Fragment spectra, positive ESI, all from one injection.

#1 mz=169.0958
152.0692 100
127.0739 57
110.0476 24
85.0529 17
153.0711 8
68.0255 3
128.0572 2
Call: Tentatively 2-(4,6-diamino-1,3,5-triazin-2-yl)guanidine, NC(N)=Nc1nc(N)nc(N)n1 (C4H8N8, [M+H]+). Eluted at 0.3 min.
Chance of each structure for C4H8N8 [M+H]+: 2-(4,6-diamino-1,3,5-triazin-2-yl)guanidine, NC(N)=Nc1nc(N)nc(N)n1 (67%); not listed (33%)

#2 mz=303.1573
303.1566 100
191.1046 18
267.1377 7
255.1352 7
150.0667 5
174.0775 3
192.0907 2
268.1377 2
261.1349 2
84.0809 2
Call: Neutral losses: 2 H2O to 267.1377. Fragments with one fitting formula: 84.0809 C5H10N+. Eluted at 0.7 min.

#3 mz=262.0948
152.0579 100 C5H6N5O+
151.0737 67
134.0469 34 C5H4N5+
135.0317 21 C5H3N4O+
110.0374 8
153.0466 8
109.0532 4
136.0323 3
215.1066 3
83.0514 2
Call: C11H12N5O3+; most likely C11H11N5O3 as [M+H]+. No structure assigned. Eluted at 0.9 min.

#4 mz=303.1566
189.0888 100 C8H9N6+
151.0741 79
190.0897 13
247.1283 10
79.0559 7 C6H7+
152.0759 7
207.1009 7 C8H11N6O+ (C6H8O lost)
143.1180 6
208.1030 5
135.0654 5
Call: C14H19N6O2+; most likely C14H18N6O2 as [M+H]+. No structure assigned. Likely class: Nucleoside and nucleotide analogues. Eluted at 2.4 min.

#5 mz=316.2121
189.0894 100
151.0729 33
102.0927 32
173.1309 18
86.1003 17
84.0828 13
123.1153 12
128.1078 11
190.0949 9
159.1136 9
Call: Composition C16H30NO5+; not identified further. A better scan would help confirm this. Much of the strong signal is not assigned to this ion. Eluted at 2.4 min.

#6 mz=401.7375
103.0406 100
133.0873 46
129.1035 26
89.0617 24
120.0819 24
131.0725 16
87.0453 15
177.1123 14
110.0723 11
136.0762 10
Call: Fragments with one fitting formula: 120.0819 C8H10N+, 103.0406 C4H7O3+, 87.0453 C4H7O2+. Commonly read as 120.0819 (phenylalanine immonium), though other structures fit. Eluted at 2.9 min.

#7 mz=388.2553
133.0866 100 C6H13O3+
89.0606 56 C4H9O2+
129.1022 24
177.1116 23
173.1293 12
110.0727 12
136.0757 10
371.2320 10 C16H35O9+ (NH3 lost)
120.0823 8
84.0822 8
Call: Likely Octaethylene glycol, OCCOCCOCCOCCOCCOCCOCCOCCO (C16H34O9, [M+NH4]+). A better scan would help confirm this. Eluted at 2.9 min.
Chance of each structure for C16H34O9 [M+NH4]+: Octaethylene glycol, OCCOCCOCCOCCOCCOCCOCCOCCO (82%); not listed (18%)

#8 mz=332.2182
173.1302 100 C8H17N2O2+
86.0996 25
120.0825 17 C8H10N+
84.0831 13
128.1089 11 C7H14NO+
174.1353 9
72.0846 5
127.0863 5
136.0774 4 C8H10NO+
276.1490 4
Call: [M+H]+ of C15H29N3O5; a weak lead is Ser-Ile-Leu, CCC(C)C(NC(=O)C(N)CO)C(=O)NC(CC(C)C)C(=O)O or something close to it. Likely class: Carboxylic acids and derivatives. Eluted at 2.9 min.
Chance of each structure for C15H29N3O5 [M+H]+: Ser-Ile-Ile, CCC(C)C(NC(=O)C(NC(=O)C(N)CO)C(C)CC)C(=O)O (16%); Ser-Ile-Leu, CCC(C)C(NC(=O)C(N)CO)C(=O)NC(CC(C)C)C(=O)O (10%); Ser-Leu-Leu, CC(C)CC(NC(=O)C(CC(C)C)NC(=O)C(N)CO)C(=O)O (4%); Ser-Leu-Ile, CCC(C)C(NC(=O)C(CC(C)C)NC(=O)C(N)CO)C(=O)O (4%); not listed (66%)

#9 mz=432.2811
133.0876 100 C6H13O3+
89.0614 84 C4H9O2+
177.1123 21
134.0901 12
415.2518 9
129.1032 9
86.0961 5
87.0463 4
90.0626 4
221.1374 4
Call: Tentatively Nonaethylene glycol, OCCOCCOCCOCCOCCOCCOCCOCCOCCO (C18H38O10, [M+NH4]+). This ion alone may not settle the call. Eluted at 3.0 min.

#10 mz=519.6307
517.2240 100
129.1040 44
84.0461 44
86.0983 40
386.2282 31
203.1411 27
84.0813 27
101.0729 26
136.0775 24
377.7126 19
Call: Fragments with one fitting formula: 136.0775 C8H10NO+, 129.1040 C6H13N2O+, 84.0813 C5H10N+, 84.0461 C4H6NO+. Commonly read as 136.0775 (tyrosine immonium), 84.0813 (lysine or pipecolate immonium), 84.0461 (glutamate or glutamine fragment), though other structures fit. Eluted at 3.2 min.

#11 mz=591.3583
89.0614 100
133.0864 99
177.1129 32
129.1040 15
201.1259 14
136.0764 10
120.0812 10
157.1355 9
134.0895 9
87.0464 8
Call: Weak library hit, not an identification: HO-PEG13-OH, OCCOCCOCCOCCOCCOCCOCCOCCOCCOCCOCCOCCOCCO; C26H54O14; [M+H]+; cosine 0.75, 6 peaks. Fragments with one fitting formula: 157.1355 C8H17N2O+, 129.1040 C6H13N2O+, 120.0812 C8H10N+, 89.0614 C4H9O2+. Commonly read as 89.0614 (polyethylene glycol unit), though other structures fit. Eluted at 3.4 min.

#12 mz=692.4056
133.0875 100 C6H13O3+
89.0612 63 C4H9O2+
155.0732 32 C11H9N+•
675.3758 31
177.1126 31 C8H17O4+
129.1018 18
136.0771 17
676.3776 16 C29H58NO16+ (CH4 lost)
129.0575 16
99.0453 15 C5H7O2+
Call: Ion formula probably C30H62NO16+. A better scan would help confirm this. Eluted at 3.5 min.

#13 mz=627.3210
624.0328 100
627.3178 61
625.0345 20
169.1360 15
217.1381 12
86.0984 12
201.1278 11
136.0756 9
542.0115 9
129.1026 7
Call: Fragments with one fitting formula: 169.1360 C9H17N2O+. Eluted at 3.5 min.

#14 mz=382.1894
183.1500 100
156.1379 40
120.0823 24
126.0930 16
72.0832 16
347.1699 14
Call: Fragments with one fitting formula: 126.0930 C7H12NO+, 120.0823 C8H10N+. Commonly read as 120.0823 (phenylalanine immonium), though other structures fit. Eluted at 3.6 min.

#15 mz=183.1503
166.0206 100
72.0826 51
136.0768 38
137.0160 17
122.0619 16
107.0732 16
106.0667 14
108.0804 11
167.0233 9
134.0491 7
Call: Unassigned. Eluted at 3.6 min.

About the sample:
Organism: Homo sapiens
Mass spectrometer: maXis
Preparation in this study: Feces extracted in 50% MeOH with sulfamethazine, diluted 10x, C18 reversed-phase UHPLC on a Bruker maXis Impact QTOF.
Treatment: with buffer
Material: feces
Method: C18 RP-UHPLC, Bruker maXis Impact
Extract: 50% methanol
Clinical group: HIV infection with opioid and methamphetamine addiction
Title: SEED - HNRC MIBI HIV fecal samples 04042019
Keywords: CMI, SEED, HIV, fecal, Human
Accession: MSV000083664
